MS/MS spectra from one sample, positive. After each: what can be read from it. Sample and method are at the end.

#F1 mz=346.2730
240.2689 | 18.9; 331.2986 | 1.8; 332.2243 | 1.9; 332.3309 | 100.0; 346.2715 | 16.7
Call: Tentative composition C22H36NO2+. A better scan would help confirm this. Much of the strong signal is not assigned to this ion. tR 1.6 min.

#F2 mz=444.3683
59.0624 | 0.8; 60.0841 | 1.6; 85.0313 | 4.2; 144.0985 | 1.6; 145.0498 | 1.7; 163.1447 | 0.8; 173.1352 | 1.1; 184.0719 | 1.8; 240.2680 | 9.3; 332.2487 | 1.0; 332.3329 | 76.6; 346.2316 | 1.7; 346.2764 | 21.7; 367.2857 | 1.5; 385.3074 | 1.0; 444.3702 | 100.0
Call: Tentative formulas, best first: C25H50NO5+ (46% of fragment height). Assuming C25H50NO5+: fragment formulas: 332.3329 C23H42N+, 240.2680 C16H34N+. tR 1.6 min.

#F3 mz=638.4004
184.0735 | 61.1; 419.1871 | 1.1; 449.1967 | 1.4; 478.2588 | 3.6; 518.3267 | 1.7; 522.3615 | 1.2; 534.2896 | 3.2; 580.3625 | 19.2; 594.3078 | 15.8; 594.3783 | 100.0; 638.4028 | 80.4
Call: Tentative formulas, best first: C31H61NO10P+ (77% of fragment height). tR 1.7 min.

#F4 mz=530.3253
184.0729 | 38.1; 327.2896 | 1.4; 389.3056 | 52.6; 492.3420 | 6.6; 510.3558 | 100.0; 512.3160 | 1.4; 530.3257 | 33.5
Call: Tentative composition C27H49NO7P+. tR 1.8 min.

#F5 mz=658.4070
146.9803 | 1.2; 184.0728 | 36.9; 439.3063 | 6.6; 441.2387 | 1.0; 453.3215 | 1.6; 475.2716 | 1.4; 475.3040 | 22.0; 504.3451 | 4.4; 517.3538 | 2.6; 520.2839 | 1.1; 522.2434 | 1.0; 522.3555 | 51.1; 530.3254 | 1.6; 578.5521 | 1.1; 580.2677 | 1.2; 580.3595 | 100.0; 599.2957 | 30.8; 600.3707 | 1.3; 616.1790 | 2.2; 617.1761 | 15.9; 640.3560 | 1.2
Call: Tentative formulas, best first: C34H61NO9P+ (69% of fragment height). Mass differences fit C6H6 to 580.3595. tR 1.8 min.

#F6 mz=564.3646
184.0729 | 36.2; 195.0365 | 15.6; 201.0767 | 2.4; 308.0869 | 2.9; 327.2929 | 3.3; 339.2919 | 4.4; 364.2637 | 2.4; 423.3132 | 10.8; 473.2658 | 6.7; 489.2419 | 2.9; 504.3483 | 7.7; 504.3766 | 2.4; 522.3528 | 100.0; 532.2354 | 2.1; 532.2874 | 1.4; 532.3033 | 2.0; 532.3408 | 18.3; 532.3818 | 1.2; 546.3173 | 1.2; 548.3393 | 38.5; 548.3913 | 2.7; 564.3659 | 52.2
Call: Ion C28H55NO8P+, likely [M+H]+ of C28H54NO8P; structure open. Likely class: Glycerophospholipids. (p = 0.74). tR 1.9 min.
Peak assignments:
522.3528 C26H53NO7P+
532.3408 C27H51NO7P+
564.3659 precursor

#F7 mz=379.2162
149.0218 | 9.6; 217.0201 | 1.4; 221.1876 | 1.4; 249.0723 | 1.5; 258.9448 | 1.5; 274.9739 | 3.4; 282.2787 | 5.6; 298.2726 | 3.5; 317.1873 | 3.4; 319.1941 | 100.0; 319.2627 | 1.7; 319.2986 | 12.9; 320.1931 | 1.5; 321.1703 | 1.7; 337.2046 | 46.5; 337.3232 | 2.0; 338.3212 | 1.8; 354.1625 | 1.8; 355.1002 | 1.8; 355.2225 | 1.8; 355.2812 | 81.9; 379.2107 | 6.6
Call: Mass differences fit C2H2O to 337.2046, C2H4O2 to 319.1941. tR 1.9 min.

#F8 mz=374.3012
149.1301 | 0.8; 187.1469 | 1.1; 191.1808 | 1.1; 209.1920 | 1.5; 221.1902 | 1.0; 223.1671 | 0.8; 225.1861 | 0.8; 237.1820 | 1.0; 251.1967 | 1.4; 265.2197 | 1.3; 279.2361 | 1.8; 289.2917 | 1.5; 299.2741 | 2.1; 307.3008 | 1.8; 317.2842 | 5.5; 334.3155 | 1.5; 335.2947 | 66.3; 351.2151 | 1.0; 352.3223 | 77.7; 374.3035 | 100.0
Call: Tentative composition C22H41NNaO2+. Another ion of the same compound would help confirm this. tR 2.0 min.

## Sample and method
Source: Rattus norvegicus
Preparation in this study: Lipid extraction from supraspinatus muscle.
Health: rotator cuff tear
Material: supraspinatus muscle
Setting: left shoulder
Time: 30 days after surgery
Dataset: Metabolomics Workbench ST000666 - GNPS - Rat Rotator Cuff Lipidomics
Tags: Metabolomics Workbench, ST000666, MS analysis
Accession: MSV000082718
